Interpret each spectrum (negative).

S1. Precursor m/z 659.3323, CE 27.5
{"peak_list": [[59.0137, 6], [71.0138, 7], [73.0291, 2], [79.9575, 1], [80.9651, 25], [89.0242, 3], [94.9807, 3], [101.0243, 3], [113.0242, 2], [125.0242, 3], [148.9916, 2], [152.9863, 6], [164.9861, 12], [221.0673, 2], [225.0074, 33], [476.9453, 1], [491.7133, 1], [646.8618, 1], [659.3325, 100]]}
Fragments with one fitting formula: 113.0242 C5H5O3-, 101.0243 C4H5O3-, 89.0242 C3H5O3-, 73.0291 C3H5O2-, 71.0138 C3H3O2-, 59.0137 C2H3O2-.

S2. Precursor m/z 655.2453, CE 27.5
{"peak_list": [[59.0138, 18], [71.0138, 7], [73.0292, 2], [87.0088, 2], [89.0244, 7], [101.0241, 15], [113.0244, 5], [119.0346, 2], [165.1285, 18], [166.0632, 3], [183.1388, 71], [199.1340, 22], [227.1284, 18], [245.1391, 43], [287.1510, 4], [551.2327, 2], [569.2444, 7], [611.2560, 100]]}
Candidate ion formulas, none certain: C40H35N2O7- 0.20. Neutral losses: CO2 to 611.2560. Fragments with one fitting formula: 165.1285 C11H17O-, 101.0241 C4H5O3-, 89.0244 C3H5O3-, 71.0138 C3H3O2-, 59.0138 C2H3O2-.

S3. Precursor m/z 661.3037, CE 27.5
{"peak_list": [[71.0249, 3], [91.0550, 2], [93.0342, 3], [116.0506, 2], [118.0662, 2], [119.0503, 10, "C8H7O-"], [134.0612, 9, "C8H8NO-"], [146.0611, 13, "C9H8NO-"], [147.0451, 4], [157.0525, 4], [158.0606, 2], [162.0561, 3], [163.0396, 7, "C9H7O3-"], [171.0572, 3], [180.0668, 21, "C9H10NO3-"], [185.0720, 3], [186.0557, 4], [189.0670, 10, "C10H9N2O2-"], [191.0831, 3], [200.0590, 16, "C11H8N2O2-•"], [201.0656, 4], [247.1248, 2], [248.1086, 3], [264.1030, 3], [266.1187, 3], [273.1031, 11, "C18H13N2O-"], [285.1033, 6, "C19H13N2O-"], [286.1111, 9], [291.1147, 14, "C18H15N2O2-"], [292.0967, 2], [309.1243, 8, "C18H17N2O3-"], [377.1664, 13, "C26H21N2O-"], [421.1566, 13, "C27H21N2O3-"], [602.2304, 100, "C36H32N3O6-"], [617.2750, 2]]}
Tentative composition C39H41N4O6-. (p = 0.79).

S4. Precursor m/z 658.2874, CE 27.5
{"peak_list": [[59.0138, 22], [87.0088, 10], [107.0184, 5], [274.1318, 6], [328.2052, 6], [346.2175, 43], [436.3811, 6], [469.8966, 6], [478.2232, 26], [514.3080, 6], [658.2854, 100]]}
Neutral losses: C6H12O6 to 478.2232. Fragments with one fitting formula: 87.0088 C3H3O3-, 59.0138 C2H3O2-.

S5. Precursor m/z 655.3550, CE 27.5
{"peak_list": [[59.0138, 87, "C2H3O2-"], [61.9884, 4], [71.0138, 27, "C3H3O2-"], [73.0294, 11, "C3H5O2-"], [83.0137, 4], [85.0293, 10, "C4H5O2-"], [87.0086, 71, "C3H3O3-"], [89.0243, 36, "C3H5O3-"], [98.8708, 2], [101.0243, 81, "C4H5O3-"], [113.0244, 26, "C5H5O3-"], [119.0348, 13, "C4H7O4-"], [125.0242, 5, "C6H5O3-"], [143.0349, 17, "C6H7O4-"], [161.0446, 7], [179.0565, 3], [253.2173, 32, "C16H29O2-"], [271.2276, 14, "C16H31O3-"], [323.0983, 100, "C12H19O10-"], [341.1087, 19, "C12H21O11-"], [383.1195, 88, "C14H23O12-"], [441.7899, 2], [577.3234, 34, "C28H49O12-"]]}
Tentative composition C30H55O15-. (p = 0.84).

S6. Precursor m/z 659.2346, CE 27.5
{"peak_list": [[93.0344, 32, "C6H5O-"], [137.0243, 100, "C7H5O3-"]]}
Tentative composition C33H39O14-. (p = 0.83).

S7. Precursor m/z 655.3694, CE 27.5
{"peak_list": [[59.0138, 100, "C2H3O2-"], [135.8885, 2], [141.0170, 61], [496.1370, 2], [604.3292, 2]]}
Tentative composition C34H55O12-. (p = 0.89).

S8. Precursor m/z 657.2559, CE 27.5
{"peak_list": [[59.0137, 11, "C2H3O2-"], [60.9916, 9], [76.0680, 8], [80.0147, 10], [136.1771, 12], [138.1438, 10], [150.0316, 81, "C8H6O3-•"], [165.0556, 100, "C9H9O3-"], [195.0663, 20, "C10H11O4-"], [281.1909, 10, "C20H25O-"], [336.2871, 12], [369.1331, 14], [452.7111, 12], [565.2093, 18, "C31H33O10-"]]}
Tentative composition C34H41O13-. (p = 0.86).

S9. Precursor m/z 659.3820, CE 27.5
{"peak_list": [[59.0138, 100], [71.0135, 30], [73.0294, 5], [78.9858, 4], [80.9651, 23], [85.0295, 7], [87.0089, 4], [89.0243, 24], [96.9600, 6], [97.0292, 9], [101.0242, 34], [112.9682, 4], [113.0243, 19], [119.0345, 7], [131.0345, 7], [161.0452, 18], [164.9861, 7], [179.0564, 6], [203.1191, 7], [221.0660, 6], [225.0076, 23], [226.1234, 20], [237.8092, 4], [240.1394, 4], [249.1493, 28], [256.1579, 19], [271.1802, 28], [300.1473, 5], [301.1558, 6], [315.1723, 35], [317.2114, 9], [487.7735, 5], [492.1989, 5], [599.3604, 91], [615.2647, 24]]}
Candidate ion formulas, none certain: C38H51N4O6- 0.12. Neutral losses: C2H4O2 to 599.3604. Fragments with one fitting formula: 113.0243 C5H5O3-, 101.0242 C4H5O3-, 97.0292 C5H5O2-, 89.0243 C3H5O3-, 85.0295 C4H5O2-, 71.0135 C3H3O2-, 59.0138 C2H3O2-. Commonly read as 113.0243 (hexuronic acid or hexose fragment), 89.0243 (lactate), though other structures fit.

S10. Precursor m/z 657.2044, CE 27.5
{"peak_list": [[59.0137, 5, "C2H3O2-"], [71.0136, 4, "C3H3O2-"], [73.0292, 3], [85.0293, 4, "C4H5O2-"], [113.0243, 6, "C5H5O3-"], [173.0968, 10, "C12H13O-"], [174.1047, 19, "C12H14O-•"], [187.1127, 7, "C13H15O-"], [189.1285, 100, "C13H17O-"], [233.1181, 65, "C14H17O3-"], [379.0880, 3], [575.2681, 2], [613.2130, 37, "C28H37O15-"]]}
Tentative composition C29H37O17-. (p = 0.81).

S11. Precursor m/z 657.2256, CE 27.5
{"peak_list": [[59.0138, 89, "C2H3O2-"], [67.8924, 6], [71.0137, 97, "C3H3O2-"], [73.0293, 24, "C3H5O2-"], [85.0294, 24, "C4H5O2-"], [87.0090, 6, "C3H3O3-"], [89.0243, 73, "C3H5O3-"], [95.0141, 5, "C5H3O2-"], [96.9597, 7], [97.0294, 6, "C5H5O2-"], [99.0086, 8, "C4H3O3-"], [101.0243, 100, "C4H5O3-"], [113.0245, 46, "C5H5O3-"], [116.9292, 7], [119.0350, 28, "C4H7O4-"], [125.0243, 26, "C6H5O3-"], [131.0346, 10, "C5H7O4-"], [143.0352, 10, "C6H7O4-"], [161.0456, 36, "C6H9O5-"], [179.0565, 11, "C6H11O6-"], [221.0655, 9], [236.0555, 6], [263.0765, 6], [404.2706, 7], [553.2131, 85, "C23H37O15-"], [571.2215, 60], [605.9295, 6], [613.2352, 54, "C25H41O17-"]]}
Tentative composition C26H41O19-. (p = 0.82).

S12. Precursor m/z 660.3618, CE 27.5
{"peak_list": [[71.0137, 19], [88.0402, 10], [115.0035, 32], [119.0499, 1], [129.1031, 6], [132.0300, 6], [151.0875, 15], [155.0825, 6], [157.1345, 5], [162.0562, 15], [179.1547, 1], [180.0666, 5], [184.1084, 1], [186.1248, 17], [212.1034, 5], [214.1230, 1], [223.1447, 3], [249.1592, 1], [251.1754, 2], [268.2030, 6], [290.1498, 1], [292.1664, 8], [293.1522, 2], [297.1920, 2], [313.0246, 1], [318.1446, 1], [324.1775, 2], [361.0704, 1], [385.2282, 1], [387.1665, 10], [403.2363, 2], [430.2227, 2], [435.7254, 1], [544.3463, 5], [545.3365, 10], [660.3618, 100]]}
Candidate ion formulas, none certain: C33H50N5O9- 0.16. Fragments with one fitting formula: 157.1345 C8H17N2O-, 155.0825 C7H11N2O2-, 115.0035 C4H3O4-, 88.0402 C3H6NO2-, 71.0137 C3H3O2-.

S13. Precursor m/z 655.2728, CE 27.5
{"peak_list": [[59.0138, 8, "C2H3O2-"], [71.0138, 5, "C3H3O2-"], [87.0086, 8, "C3H3O3-"], [89.0242, 6, "C3H5O3-"], [101.0244, 10, "C4H5O3-"], [113.0243, 2], [171.0927, 49, "C11H11N2-"], [173.1081, 9, "C11H13N2-"], [212.1319, 7], [227.1551, 11, "C15H19N2-"], [271.1454, 100, "C16H19N2O2-"], [323.0982, 13, "C12H19O10-"], [341.1080, 4, "C25H13N2-"], [595.2519, 22, "C28H39N2O12-"]]}
Ion C30H43N2O14-, likely [M+CH3COO]- of C28H40N2O12; structure open. (p = 0.75).

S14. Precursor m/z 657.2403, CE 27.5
{"peak_list": [[59.0137, 6, "C2H3O2-"], [96.9597, 27], [166.0272, 28, "C8H6O4-•"], [181.0503, 88, "C9H9O4-"], [327.0860, 26], [342.1111, 71, "C19H18O6-•"], [357.1336, 100], [387.1055, 7], [405.1564, 57, "C21H25O8-"], [405.2009, 7], [435.1656, 68, "C22H27O9-"], [511.3109, 6]]}
Ion C30H41O16-, likely [M+CH3COO]- of C28H38O14; structure open. (p = 0.77).
Possible structures for C28H38O14 [M+CH3COO]- (probability): COc1cc(C2OC(c3cc(OC)c(OC4OC(CO)C(O)C(O)C4O)c(OC)c3)C(CO)C2CO)cc(OC)c1O, p=0.08 | COc1cc(C2OCC(C(O)c3cc(OC)c(OC4OC(CO)C(O)C(O)C4O)c(OC)c3)C2CO)cc(OC)c1O (in silico), p=0.08 | none of these, p=0.84

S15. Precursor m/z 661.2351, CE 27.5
{"peak_list": [[59.0137, 100, "C2H3O2-"], [71.0136, 14, "C3H3O2-"], [73.0293, 7, "C3H5O2-"], [85.0292, 5, "C4H5O2-"], [89.0244, 2], [96.9598, 19], [101.0242, 15, "C4H5O3-"], [113.0240, 11, "C5H5O3-"], [119.0349, 2], [119.0500, 16, "C8H7O-"], [161.0452, 15, "C6H9O5-"], [163.0399, 17, "C9H7O3-"], [249.1346, 25, "C11H21O6-"], [291.1448, 40, "C13H23O7-"], [325.0921, 7]]}
Tentative composition C29H41O17-. (p = 0.84).

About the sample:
Organism listed for the study: Selaginella moellendorffii
Mass spectrometer: Q Exactive
Dataset: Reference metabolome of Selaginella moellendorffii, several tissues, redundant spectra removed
